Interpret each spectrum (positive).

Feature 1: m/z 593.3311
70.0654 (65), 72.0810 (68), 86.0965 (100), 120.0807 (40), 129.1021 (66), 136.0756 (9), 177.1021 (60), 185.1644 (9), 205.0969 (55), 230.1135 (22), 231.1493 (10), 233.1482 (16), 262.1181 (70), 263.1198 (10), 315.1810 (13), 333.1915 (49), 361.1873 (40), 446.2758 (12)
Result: Fragments with one fitting formula: 120.0807 C8H10N+, 86.0965 C5H12N+, 72.0810 C4H10N+, 70.0654 C4H8N+. Possible markers: 120.0807 (phenylalanine immonium), 86.0965 (leucine or isoleucine immonium), 70.0654 (proline immonium). Retention 2.6 min.

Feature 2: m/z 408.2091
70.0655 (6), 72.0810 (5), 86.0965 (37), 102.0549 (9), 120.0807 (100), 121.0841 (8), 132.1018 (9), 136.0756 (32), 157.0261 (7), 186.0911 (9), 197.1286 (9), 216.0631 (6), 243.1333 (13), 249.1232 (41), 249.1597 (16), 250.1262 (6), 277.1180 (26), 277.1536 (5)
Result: Ion formula probably C20H30N3O6+. A better scan would help confirm this. Retention 2.6 min.
Assigned peaks: m/z 277.1536 C15H21N2O3+; m/z 277.1180 C14H17N2O4+; m/z 249.1597 C14H21N2O2+; m/z 249.1232 C13H17N2O3+; m/z 243.1333 C11H19N2O4+; m/z 197.1286 C10H17N2O2+; m/z 186.0911 C12H12NO+; m/z 136.0756 C8H10NO+; m/z 132.1018 C6H14NO2+; m/z 120.0807 C8H10N+; m/z 102.0549 C4H8NO2+; m/z 86.0965 C5H12N+; m/z 72.0810 C4H10N+; m/z 70.0655 C4H8N+
Structure candidates for C20H29N3O6 [M+H]+, most likely first: 23% Glu-Leu-Phe, CC(C)CC(NC(=O)C(N)CCC(=O)O)C(=O)NC(Cc1ccccc1)C(=O)O; 18% Glu-Ile-Phe, CCC(C)C(NC(=O)C(N)CCC(=O)O)C(=O)NC(Cc1ccccc1)C(=O)O; 59% something else

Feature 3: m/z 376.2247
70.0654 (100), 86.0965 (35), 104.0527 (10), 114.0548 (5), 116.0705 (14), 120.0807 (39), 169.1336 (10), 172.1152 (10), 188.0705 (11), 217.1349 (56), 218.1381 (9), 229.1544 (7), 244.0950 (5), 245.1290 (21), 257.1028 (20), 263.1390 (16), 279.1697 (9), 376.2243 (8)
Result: Likely formula C20H29N3O4 ([M+H]+, ion C20H30N3O4+). Retention 2.5 min.
Assigned peaks: m/z 376.2243 C20H30N3O4+ precursor; m/z 279.1697 C15H23N2O3+; m/z 263.1390 C14H19N2O3+; m/z 257.1028 C15H15NO3+•; m/z 245.1290 C14H17N2O2+; m/z 229.1544 C11H21N2O3+; m/z 217.1349 C13H17N2O+; m/z 188.0705 C11H10NO2+; m/z 169.1336 C9H17N2O+; m/z 120.0807 C8H10N+; m/z 116.0705 C5H10NO2+; m/z 114.0548 C5H8NO2+; m/z 86.0965 C5H12N+; m/z 70.0654 C4H8N+

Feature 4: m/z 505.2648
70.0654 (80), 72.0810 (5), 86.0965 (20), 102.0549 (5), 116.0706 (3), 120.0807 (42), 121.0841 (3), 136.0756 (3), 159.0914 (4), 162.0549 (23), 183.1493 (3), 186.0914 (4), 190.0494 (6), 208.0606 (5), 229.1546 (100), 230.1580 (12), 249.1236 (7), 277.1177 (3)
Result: Likely formula C25H36N4O7 ([M+H]+, ion C25H37N4O7+). Retention 2.5 min.
Assigned peaks: m/z 249.1236 C13H17N2O3+; m/z 229.1546 C11H21N2O3+; m/z 208.0606 C10H10NO4+; m/z 190.0494 C10H8NO3+; m/z 162.0549 C9H8NO2+; m/z 120.0807 C8H10N+; m/z 102.0549 C4H8NO2+; m/z 86.0965 C5H12N+; m/z 72.0810 C4H10N+; m/z 70.0654 C4H8N+

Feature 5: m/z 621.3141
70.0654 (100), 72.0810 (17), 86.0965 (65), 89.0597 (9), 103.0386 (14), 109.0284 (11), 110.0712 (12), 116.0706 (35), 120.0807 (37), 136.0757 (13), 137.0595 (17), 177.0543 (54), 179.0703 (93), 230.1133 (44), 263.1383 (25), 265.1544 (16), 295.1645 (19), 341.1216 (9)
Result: Fragments with one fitting formula: 120.0807 C8H10N+, 116.0706 C5H10NO2+, 103.0386 C4H7O3+, 89.0597 C4H9O2+, 86.0965 C5H12N+, 72.0810 C4H10N+, 70.0654 C4H8N+. Possible markers: 120.0807 (phenylalanine immonium), 86.0965 (leucine or isoleucine immonium), 70.0654 (proline immonium). Retention 2.6 min.

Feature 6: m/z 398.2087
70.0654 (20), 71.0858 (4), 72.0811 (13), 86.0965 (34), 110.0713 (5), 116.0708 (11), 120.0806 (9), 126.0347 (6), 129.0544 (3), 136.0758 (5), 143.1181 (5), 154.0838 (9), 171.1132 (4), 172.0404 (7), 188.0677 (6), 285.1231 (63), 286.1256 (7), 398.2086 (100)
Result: Fragments with one fitting formula: 120.0806 C8H10N+, 116.0708 C5H10NO2+, 86.0965 C5H12N+, 72.0811 C4H10N+, 71.0858 C5H11+, 70.0654 C4H8N+. Possible markers: 86.0965 (leucine or isoleucine immonium), 70.0654 (proline immonium). Retention 2.6 min.

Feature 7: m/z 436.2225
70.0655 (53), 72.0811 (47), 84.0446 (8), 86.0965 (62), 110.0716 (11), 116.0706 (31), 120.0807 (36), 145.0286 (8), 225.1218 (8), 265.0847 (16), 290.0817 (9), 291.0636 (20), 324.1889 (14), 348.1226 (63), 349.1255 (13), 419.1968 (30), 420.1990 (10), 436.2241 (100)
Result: Likely formula C25H29N3O4 ([M+H]+, ion C25H30N3O4+). Retention 2.5 min.
Assigned peaks: m/z 436.2241 C25H30N3O4+ precursor; m/z 419.1968 C25H27N2O4+; m/z 348.1226 C21H18NO4+; m/z 290.0817 C18H12NO3+; m/z 265.0847 C17H13O3+; m/z 225.1218 C11H17N2O3+; m/z 145.0286 C9H5O2+; m/z 120.0807 C8H10N+; m/z 116.0706 C5H10NO2+; m/z 110.0716 C5H8N3+; m/z 86.0965 C5H12N+; m/z 84.0446 C4H6NO+; m/z 72.0811 C4H10N+; m/z 70.0655 C4H8N+
Structure candidates for C25H29N3O4 [M+H]+, most likely first: 22% Cadabicine, O=C1C=Cc2ccc(O)c(c2)Oc2ccc(cc2)C=CC(=O)NCCCNCCCCN1; 6% O=C1C=Cc2ccc(cc2)Oc2cc(ccc2O)C=CC(=O)NCCCNCCCCN1 (in silico); 72% something else

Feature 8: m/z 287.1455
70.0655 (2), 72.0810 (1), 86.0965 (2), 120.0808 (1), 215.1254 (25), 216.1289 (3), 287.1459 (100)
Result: Likely formula C12H24O6 ([M+Na]+, ion C12H24NaO6+). Likely class: Carboxylic acids and derivatives. Retention 2.5 min.
Assigned peaks: m/z 287.1459 C12H24NaO6+ precursor; m/z 215.1254 C9H20NaO4+
Structure candidates for C12H24O6 [M+Na]+, most likely first: 41% 3-[2-[2-(2-propoxyethoxy)ethoxy]ethoxy]propanoic acid, CCCOCCOCCOCCOCCC(=O)O; 4% CC(O)COC(C)COC(C)COC(C)C(=O)O (in silico); 55% something else

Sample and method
Organism or sample type: Mus musculus
MS platform: Q Exactive
Method: C18 UHPLC, Q Exactive, positive mode
Material: feces
Strain: C57BL/6N
Title: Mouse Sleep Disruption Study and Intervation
